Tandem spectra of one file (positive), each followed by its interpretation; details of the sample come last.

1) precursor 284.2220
85.0290|0.03; 95.0860|0.04; 98.9847|0.05; 113.0238|1.00 <C5H5O3+ (loss of C11H25N)>; 168.1022|0.05 <C9H14NO2+ (loss of C7H16O)>; 179.0527|0.05; 207.0842|0.03; 224.1645|0.07 <C13H22NO2+ (loss of C3H8O)>; 240.2689|0.09; 243.1359|0.15; 267.1159|0.05
Identity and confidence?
Ion formula probably C16H30NO3+. It comes off at 610 s.

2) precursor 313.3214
268.2637|1.00 <C17H34NO+ (loss of C2H7N)>; 313.3214|0.55 <C19H41N2O+ (precursor)>
Which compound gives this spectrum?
[M+H]+ of C19H40N2O; probably N-[3-(dimethylamino)propyl]tetradecanamide, CCCCCCCCCCCCCC(=O)NCCCN(C)C or a near isomer. Class: Fatty Acyls. It comes off at 592 s.
Chance of each structure for C19H40N2O [M+H]+: N-[3-(dimethylamino)propyl]tetradecanamide, CCCCCCCCCCCCCC(=O)NCCCN(C)C 79%; something else 21%

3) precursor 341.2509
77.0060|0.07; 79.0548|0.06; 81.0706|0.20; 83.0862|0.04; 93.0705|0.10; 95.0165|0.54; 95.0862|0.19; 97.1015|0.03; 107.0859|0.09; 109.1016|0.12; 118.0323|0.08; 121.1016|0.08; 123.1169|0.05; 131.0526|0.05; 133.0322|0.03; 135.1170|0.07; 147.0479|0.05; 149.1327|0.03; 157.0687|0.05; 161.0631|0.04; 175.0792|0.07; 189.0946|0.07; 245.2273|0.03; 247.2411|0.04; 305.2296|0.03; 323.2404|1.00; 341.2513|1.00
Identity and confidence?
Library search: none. Tentative formulas, best first: C20H37O2S+ 0.68. If C20H37O2S+: peaks explained: 323.2404 C20H35OS+, 189.0946 C9H17O2S+, 175.0792 C8H15O2S+, 161.0631 C7H13O2S+, 157.0687 C8H13OS+, 147.0479 C6H11O2S+, 135.1170 C10H15+, 131.0526 C6H11OS+, 123.1169 C9H15+, 121.1016 C9H13+, 109.1016 C8H13+, 107.0859 C8H11+, 95.0862 C7H11+, 95.0165 C2H7O2S+, 93.0705 C7H9+, 83.0862 C6H11+, 81.0706 C6H9+, 79.0548 C6H7+, 77.0060 C2H5OS+. Losses from the precursor: H2O to 323.2404. It comes off at 602 s.

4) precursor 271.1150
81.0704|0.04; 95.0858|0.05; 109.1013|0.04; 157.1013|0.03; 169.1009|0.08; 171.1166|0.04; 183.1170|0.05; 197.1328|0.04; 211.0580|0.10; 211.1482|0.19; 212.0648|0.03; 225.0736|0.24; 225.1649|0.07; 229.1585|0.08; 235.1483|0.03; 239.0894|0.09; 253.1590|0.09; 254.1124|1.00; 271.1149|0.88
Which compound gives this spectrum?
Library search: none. Tentative formulas, best first: C17H19OS+ 0.56. If C17H19OS+: fragment formulas: 239.0894 C16H15S+, 225.0736 C15H13S+, 211.1482 C16H19+, 211.0580 C14H11S+, 197.1328 C15H17+, 183.1170 C14H15+, 169.1009 C13H13+, 95.0858 C7H11+. Losses from the precursor: C2H6O to 225.0736. It comes off at 608 s.

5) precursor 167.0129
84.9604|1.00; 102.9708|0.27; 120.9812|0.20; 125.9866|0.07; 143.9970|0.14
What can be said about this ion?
Likely inorganic or metal-containing ion. It comes off at 592 s.

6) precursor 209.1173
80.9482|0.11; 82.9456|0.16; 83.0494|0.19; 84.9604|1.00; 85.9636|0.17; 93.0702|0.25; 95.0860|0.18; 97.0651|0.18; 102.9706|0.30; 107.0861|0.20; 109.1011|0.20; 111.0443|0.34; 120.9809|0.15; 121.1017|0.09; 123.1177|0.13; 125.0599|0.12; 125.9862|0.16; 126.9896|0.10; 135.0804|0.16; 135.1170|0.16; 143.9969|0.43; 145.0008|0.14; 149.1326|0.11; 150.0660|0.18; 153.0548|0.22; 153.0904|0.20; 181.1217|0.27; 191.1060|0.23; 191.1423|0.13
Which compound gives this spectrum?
Ion formula C12H17O3+; adduct and structure open. This scan alone may not settle the call. It comes off at 606 s.

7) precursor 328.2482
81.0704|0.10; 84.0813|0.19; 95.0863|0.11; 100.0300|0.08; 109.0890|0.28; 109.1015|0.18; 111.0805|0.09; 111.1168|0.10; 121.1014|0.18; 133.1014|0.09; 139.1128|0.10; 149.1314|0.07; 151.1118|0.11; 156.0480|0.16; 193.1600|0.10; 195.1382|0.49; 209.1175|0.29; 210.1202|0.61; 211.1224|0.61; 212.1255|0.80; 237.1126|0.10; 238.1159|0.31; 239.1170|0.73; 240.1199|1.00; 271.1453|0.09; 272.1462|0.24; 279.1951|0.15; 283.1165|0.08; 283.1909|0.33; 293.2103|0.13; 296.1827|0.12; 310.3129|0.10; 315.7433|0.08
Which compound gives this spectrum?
Ion formula C18H34NO4+; adduct and structure open. This scan alone may not settle the call. It comes off at 605 s.

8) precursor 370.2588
153.0549|0.04; 181.0496|0.04; 209.1173|0.68 <C12H17O3+ (loss of C8H19NO2)>; 237.1122|1.00; 269.1383|0.40 <C14H21O5+ (loss of C6H15N)>; 293.1748|0.23 <C17H25O4+ (loss of C3H11NO)>; 325.2010|0.46 <C18H29O5+ (loss of C2H7N)>
Identity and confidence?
Ion formula probably C20H36NO5+. It comes off at 605 s.

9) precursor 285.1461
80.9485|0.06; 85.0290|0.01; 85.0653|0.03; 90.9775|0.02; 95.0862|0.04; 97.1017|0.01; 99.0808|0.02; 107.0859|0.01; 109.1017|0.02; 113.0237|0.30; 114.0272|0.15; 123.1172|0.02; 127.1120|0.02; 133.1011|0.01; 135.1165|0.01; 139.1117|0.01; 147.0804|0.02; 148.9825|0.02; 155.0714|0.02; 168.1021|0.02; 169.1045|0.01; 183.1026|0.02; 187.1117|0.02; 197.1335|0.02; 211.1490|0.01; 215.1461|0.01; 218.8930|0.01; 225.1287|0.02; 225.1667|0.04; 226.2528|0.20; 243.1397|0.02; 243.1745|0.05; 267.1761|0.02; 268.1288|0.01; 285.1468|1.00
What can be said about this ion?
Ion formula C16H22NaO3+; adduct and structure open. This ion alone may not settle the call. It comes off at 609 s.

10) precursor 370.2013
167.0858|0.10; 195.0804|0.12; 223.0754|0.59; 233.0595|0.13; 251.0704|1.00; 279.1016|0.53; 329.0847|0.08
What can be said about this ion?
Ion formula probably C22H28NO4+. Much of the strong signal is not assigned to this ion. It comes off at 614 s.

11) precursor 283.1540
81.0707|0.05 <C6H9+>; 83.0498|0.08 <C5H7O+>; 93.0705|0.03; 95.0862|0.07 <C7H11+ (loss of C8H12O5)>; 97.0654|0.13 <C6H9O+ (loss of C9H14O4)>; 105.0704|0.05 <C8H9+ (loss of C7H14O5)>; 107.0860|0.08 <C8H11+ (loss of C7H12O5)>; 109.1015|0.06 <C8H13+ (loss of C7H10O5)>; 119.0860|0.04 <C9H11+ (loss of C6H12O5)>; 121.0651|0.30 <C8H9O+ (loss of C7H14O4)>; 121.1015|0.25 <C9H13+ (loss of C6H10O5)>; 123.1170|0.04; 125.0965|0.03; 133.1014|0.05 <C10H13+ (loss of C5H10O5)>; 135.0810|0.06 <C9H11O+ (loss of C6H12O4)>; 135.1170|0.21 <C10H15+ (loss of C5H8O5)>; 139.0754|0.07 <C8H11O2+ (loss of C7H12O3)>; 145.1014|0.34 <C11H13+ (loss of C4H10O5)>; 149.0963|0.11 <C10H13O+ (loss of C5H10O4)>; 149.1324|0.06 <C11H17+ (loss of C4H6O5)>; 163.1119|1.00 <C11H15O+ (loss of C4H8O4)>; 173.0963|0.15 <C12H13O+ (loss of C3H10O4)>; 175.1123|0.04; 177.0912|0.12 <C11H13O2+ (loss of C4H10O3)>; 181.0866|0.03; 191.1069|0.91 <C12H15O2+ (loss of C3H8O3)>; 195.1381|0.09 <C12H19O2+ (loss of C3H4O3)>; 205.1225|0.53 <C13H17O2+ (loss of C2H6O3)>; 219.1018|0.70 <C13H15O3+ (loss of C2H8O2)>; 223.1330|0.98 <C13H19O3+ (loss of C2H4O2)>; 233.1170|0.07 <C14H17O3+ (loss of CH6O2)>; 251.1279|0.52 <C14H19O4+ (loss of CH4O)>; 265.2163|0.03; 283.1514|0.04 <C15H23O5+ (precursor)>
Annotation?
C15H23O5+; most likely C15H22O5 as [M+H]+. No structure assigned. It comes off at 601 s.

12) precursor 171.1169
83.0862|0.17 <C6H11+ (loss of C7H4)>; 89.0716|1.00; 91.0549|0.20 <C7H7+ (loss of C6H8)>; 93.0705|0.14 <C7H9+ (loss of C6H6)>; 100.1124|0.04; 115.0546|0.03; 128.0624|0.05; 129.0702|0.24 <C10H9+ (loss of C3H6)>; 142.0778|0.05; 143.0858|0.58 <C11H11+ (loss of C2H4)>; 156.0933|0.10; 171.1171|0.91 <C13H15+ (precursor)>
Annotation?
Ion formula probably C13H15+. It comes off at 610 s.

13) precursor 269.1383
81.0706|0.47 <C6H9+ (loss of C8H12O5)>; 83.0862|0.27 <C6H11+ (loss of C8H10O5)>; 85.0654|0.23 <C5H9O+ (loss of C9H12O4)>; 85.1018|0.21 <C6H13+ (loss of C8H8O5)>; 93.0703|0.26 <C7H9+ (loss of C7H12O5)>; 95.0861|0.83 <C7H11+ (loss of C7H10O5)>; 97.0652|0.15 <C6H9O+ (loss of C8H12O4)>; 97.1017|0.25 <C7H13+ (loss of C7H8O5)>; 107.0862|0.22 <C8H11+ (loss of C6H10O5)>; 109.1017|1.00 <C8H13+ (loss of C6H8O5)>; 111.1178|0.12 <C8H15+ (loss of C6H6O5)>; 114.9616|0.14; 121.1016|0.44 <C9H13+ (loss of C5H8O5)>; 123.1170|0.60 <C9H15+ (loss of C5H6O5)>; 125.0965|0.14 <C8H13O+ (loss of C6H8O4)>; 135.1172|0.43 <C10H15+ (loss of C4H6O5)>; 137.0965|0.25 <C9H13O+ (loss of C5H8O4)>; 137.1329|0.35 <C10H17+ (loss of C4H4O5)>; 149.1326|0.41 <C11H17+ (loss of C3H4O5)>; 153.0913|0.12 <C9H13O2+ (loss of C5H8O3)>; 163.1485|0.29 <C12H19+ (loss of C2H2O5)>; 175.1493|0.12; 181.1221|0.13 <C11H17O2+ (loss of C3H4O3)>; 182.1181|0.25; 183.1215|0.70; 184.1295|0.24; 205.1957|0.12; 209.1152|0.43; 213.1300|0.12; 219.2110|0.55; 223.2059|0.23; 228.2688|0.51; 233.1917|0.16; 237.0916|0.60; 237.1117|0.13; 251.2012|0.64
Which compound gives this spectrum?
Ion formula probably C14H21O5+. It comes off at 608 s.

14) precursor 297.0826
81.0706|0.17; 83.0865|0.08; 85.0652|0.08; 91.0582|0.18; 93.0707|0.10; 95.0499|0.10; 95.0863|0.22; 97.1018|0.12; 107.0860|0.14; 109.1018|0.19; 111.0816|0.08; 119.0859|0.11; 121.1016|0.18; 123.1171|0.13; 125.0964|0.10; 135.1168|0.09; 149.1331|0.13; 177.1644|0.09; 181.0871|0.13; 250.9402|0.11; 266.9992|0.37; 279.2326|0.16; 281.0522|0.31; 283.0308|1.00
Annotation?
Likely metal adduct ion. It comes off at 596 s.

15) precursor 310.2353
91.0550|0.04; 97.0653|0.07 <C6H9O+>; 109.1019|0.06 <C8H13+>; 113.0604|0.03; 117.0913|0.21 <C6H13O2+ (loss of C10H20NNaO)>; 123.0808|0.08 <C8H11O+ (loss of C8H22NNaO2)>; 124.0846|0.05; 131.0857|0.95 <C10H11+ (loss of C6H22NNaO3)>; 135.1018|0.06 <C6H15O3+ (loss of C10H18NNa)>; 139.0750|0.03; 141.0700|0.06; 145.1016|0.03; 149.0967|0.03; 195.1382|0.17; 203.1068|0.91; 237.1135|0.06; 252.1702|0.03; 269.1732|0.05; 269.1978|0.04; 275.1628|0.03; 293.1750|0.07; 310.2360|1.00 <C16H33NNaO3+ (precursor)>
Annotation?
[M+Na]+ of C16H33NO3; a weak lead is Lauryl diethanolamide, CCCCCCCCCCCC(=O)N(CCO)CCO or something close to it. This ion alone may not settle the call. It comes off at 589 s.

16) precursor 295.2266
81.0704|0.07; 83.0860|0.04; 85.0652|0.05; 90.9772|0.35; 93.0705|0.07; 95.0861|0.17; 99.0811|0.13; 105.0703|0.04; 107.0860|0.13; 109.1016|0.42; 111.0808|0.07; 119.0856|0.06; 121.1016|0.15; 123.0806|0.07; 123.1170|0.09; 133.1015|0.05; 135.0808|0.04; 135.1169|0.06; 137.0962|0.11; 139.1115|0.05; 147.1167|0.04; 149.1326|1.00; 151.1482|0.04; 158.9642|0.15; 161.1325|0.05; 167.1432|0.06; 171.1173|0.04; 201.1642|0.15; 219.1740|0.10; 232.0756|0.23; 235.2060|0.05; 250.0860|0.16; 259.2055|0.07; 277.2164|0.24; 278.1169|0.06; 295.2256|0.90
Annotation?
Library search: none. No confident formula. Losses from the precursor: H2O to 277.2164. Low-mass fragments fit 167.1432 C11H19O+, 149.1326 C11H17+, 137.0962 C9H13O+, 135.1169 C10H15+, 123.1170 C9H15+, 123.0806 C8H11O+, 121.1016 C9H13+, 119.0856 C9H11+, 111.0808 C7H11O+, 109.1016 C8H13+, 107.0860 C8H11+, 99.0811 C6H11O+, 95.0861 C7H11+, 93.0705 C7H9+, 81.0704 C6H9+. It comes off at 607 s.

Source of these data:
Source given for the study: environmental samples
MS platform: Q Exactive
Study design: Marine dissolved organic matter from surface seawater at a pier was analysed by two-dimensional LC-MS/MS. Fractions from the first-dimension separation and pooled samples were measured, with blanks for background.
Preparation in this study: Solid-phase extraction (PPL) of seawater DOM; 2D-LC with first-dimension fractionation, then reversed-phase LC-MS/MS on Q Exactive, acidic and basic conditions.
Setting: surface seawater, pier
Material: seawater dissolved organic matter
Method: acidic mobile phase
Study: 2D-DOM I
Accession: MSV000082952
